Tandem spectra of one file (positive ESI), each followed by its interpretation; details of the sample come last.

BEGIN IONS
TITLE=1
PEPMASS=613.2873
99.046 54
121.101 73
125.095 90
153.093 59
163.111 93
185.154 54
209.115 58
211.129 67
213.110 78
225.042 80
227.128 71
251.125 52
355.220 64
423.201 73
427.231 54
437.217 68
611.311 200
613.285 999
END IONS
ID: Small ions: 121.101 C9H13+. It comes off at 318 s.

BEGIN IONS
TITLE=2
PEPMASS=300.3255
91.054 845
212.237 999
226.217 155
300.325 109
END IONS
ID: C19H42NO+; most likely C19H42NO as [M]+. No structure assigned. It comes off at 340 s.

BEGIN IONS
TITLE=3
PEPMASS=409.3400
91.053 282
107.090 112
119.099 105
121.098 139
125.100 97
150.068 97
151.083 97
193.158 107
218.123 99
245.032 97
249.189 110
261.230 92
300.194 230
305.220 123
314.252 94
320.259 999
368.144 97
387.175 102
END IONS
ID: Unknown. It comes off at 354 s.

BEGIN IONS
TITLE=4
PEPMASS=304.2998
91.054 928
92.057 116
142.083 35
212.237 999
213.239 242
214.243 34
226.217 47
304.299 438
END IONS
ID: Tentatively Benzododecinium, CCCCCCCCCCCC[N+](C)(C)Cc1ccccc1 or a related isomer (C21H38N, [M]+). The call may need more than this one scan. It comes off at 369 s.
Peak assignments: 304.299 C21H38N+ precursor; 212.237 C14H30N+ (C7H8 lost); 91.054 C7H7+
Possible structures for C21H38N [M]+ (probability): Benzododecinium, CCCCCCCCCCCC[N+](C)(C)Cc1ccccc1: 67%; other: 33%

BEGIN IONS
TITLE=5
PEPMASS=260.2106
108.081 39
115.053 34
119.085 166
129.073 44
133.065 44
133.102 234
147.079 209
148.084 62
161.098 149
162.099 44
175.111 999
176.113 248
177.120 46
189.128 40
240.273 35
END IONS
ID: Small ions: 119.085 C9H11+. Tentative formulas, best first: C16H26N3+ 0.08. It comes off at 409 s.

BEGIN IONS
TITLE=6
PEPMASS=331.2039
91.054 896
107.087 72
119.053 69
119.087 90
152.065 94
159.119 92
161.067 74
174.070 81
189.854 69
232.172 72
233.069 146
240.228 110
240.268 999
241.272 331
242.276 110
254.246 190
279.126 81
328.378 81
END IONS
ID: Small ions: 119.087 C9H11+, 91.054 C7H7+. Commonly read as 91.054 (benzyl or tropylium), though other structures fit. It comes off at 411 s.

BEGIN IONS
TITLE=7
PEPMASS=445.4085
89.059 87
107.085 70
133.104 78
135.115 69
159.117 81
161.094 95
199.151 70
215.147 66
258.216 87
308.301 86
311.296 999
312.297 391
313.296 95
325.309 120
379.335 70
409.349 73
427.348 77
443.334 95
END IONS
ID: Small ions: 159.117 C12H15+, 107.085 C8H11+. It comes off at 428 s.

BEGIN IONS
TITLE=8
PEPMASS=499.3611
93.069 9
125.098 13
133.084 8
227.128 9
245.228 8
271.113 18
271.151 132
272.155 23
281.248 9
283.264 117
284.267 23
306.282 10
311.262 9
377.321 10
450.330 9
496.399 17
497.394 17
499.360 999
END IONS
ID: Small ions: 93.069 C7H9+. It comes off at 438 s.

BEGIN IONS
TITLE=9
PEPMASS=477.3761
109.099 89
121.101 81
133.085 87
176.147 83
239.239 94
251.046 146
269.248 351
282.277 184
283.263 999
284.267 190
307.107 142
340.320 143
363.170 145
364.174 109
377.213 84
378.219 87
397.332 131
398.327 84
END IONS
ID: Small ions: 121.101 C9H13+. It comes off at 439 s.

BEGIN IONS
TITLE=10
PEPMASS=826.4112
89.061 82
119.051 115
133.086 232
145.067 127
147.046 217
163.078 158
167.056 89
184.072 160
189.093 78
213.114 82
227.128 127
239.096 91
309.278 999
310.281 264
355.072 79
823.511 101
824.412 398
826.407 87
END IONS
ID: Small ions: 89.061 C4H9O2+. It comes off at 450 s.

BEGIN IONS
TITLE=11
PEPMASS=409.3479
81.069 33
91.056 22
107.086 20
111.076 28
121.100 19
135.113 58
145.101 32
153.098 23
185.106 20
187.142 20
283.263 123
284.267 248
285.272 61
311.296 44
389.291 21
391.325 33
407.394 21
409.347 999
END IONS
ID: Small ions: 145.101 C11H13+, 107.086 C8H11+, 81.069 C6H9+. It comes off at 454 s.

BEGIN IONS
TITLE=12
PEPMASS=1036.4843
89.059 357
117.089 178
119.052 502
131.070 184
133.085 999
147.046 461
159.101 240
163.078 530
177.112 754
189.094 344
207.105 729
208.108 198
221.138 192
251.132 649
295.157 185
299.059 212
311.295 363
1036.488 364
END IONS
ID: Small ions: 89.059 C4H9O2+. Commonly read as 89.059 (polyethylene glycol unit), though other structures fit. It comes off at 470 s.

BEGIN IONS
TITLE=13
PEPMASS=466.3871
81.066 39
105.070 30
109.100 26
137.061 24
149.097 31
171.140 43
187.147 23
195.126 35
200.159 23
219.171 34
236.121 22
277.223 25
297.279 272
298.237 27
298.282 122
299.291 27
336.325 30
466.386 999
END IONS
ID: Small ions: 149.097 C10H13O+, 105.070 C8H9+. It comes off at 471 s.

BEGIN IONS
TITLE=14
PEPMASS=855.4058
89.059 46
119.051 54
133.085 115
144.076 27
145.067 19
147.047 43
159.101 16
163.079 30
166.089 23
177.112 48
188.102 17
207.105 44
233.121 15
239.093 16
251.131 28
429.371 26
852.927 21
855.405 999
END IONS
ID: Small ions: 144.076 C5H10N3O2+, 89.059 C4H9O2+. Commonly read as 89.059 (polyethylene glycol unit), though other structures fit. It comes off at 511 s.

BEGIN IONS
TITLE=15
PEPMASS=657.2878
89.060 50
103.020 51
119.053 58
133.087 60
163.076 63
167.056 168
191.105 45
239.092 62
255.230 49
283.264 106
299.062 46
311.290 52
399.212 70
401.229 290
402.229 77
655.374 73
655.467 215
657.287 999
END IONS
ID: Small ions: 89.060 C4H9O2+. Commonly read as 89.060 (polyethylene glycol unit), though other structures fit. It comes off at 522 s.

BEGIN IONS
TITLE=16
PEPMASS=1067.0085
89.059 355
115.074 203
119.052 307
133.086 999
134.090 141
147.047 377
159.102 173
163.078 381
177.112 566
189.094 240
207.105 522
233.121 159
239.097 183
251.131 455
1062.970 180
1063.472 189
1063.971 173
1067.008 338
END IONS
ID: Small ions: 159.102 C8H15O3+, 89.059 C4H9O2+. Commonly read as 89.059 (polyethylene glycol unit), though other structures fit. It comes off at 550 s.

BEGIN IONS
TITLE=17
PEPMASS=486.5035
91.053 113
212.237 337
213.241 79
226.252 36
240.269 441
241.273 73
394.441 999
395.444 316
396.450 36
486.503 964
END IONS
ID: C34H64N+; most likely C34H64N as [M]+. No structure assigned. Likely class: Benzene and substituted derivatives. It comes off at 552 s.
Peak assignments: 486.503 C34H64N+ precursor; 394.441 C27H56N+ (C7H8 lost); 240.269 C16H34N+; 212.237 C14H30N+; 91.053 C7H7+
Possible structures for C34H64N [M]+ (probability): CCCCCCCCCCCCCC[N+](C)(CCCCCCCCCCCC)Cc1ccccc1 (in silico): 17%; benzyl-methyl-di(tridecyl)azanium, CCCCCCCCCCCCC[N+](C)(CCCCCCCCCCCCC)Cc1ccccc1: 6%; other: 77%

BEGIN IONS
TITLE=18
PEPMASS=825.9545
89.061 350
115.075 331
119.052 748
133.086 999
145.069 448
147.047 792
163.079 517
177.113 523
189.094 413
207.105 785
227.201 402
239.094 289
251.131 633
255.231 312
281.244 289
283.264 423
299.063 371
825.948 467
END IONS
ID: Small ions: 89.061 C4H9O2+. Commonly read as 89.061 (polyethylene glycol unit), though other structures fit. It comes off at 565 s.

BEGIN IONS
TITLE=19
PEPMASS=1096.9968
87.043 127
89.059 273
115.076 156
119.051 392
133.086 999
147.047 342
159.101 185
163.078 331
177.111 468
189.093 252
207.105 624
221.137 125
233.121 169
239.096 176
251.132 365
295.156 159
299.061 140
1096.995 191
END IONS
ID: Small ions: 115.076 C6H11O2+, 89.059 C4H9O2+, 87.043 C4H7O2+. Commonly read as 89.059 (polyethylene glycol unit), though other structures fit. It comes off at 583 s.

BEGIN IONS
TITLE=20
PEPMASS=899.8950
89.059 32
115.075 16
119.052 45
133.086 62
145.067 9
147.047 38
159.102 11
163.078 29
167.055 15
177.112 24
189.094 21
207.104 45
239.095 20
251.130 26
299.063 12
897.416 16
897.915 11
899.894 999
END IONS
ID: Small ions: 159.102 C8H15O3+, 89.059 C4H9O2+. Commonly read as 89.059 (polyethylene glycol unit), though other structures fit. It comes off at 596 s.

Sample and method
Species: Homo sapiens
MS platform: maXis
Preparation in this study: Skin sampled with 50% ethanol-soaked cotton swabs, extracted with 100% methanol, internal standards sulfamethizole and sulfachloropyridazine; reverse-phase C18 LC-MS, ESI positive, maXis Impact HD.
Clinical group: transplant recipients, chronic illness
Side: Left
Extract: methanol 100%
Method: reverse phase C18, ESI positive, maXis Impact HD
Material: hand skin swab
Time: lab visit
Treatment: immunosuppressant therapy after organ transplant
Title: ImmunosuppressantStudy Skin mzXML PUBLIC
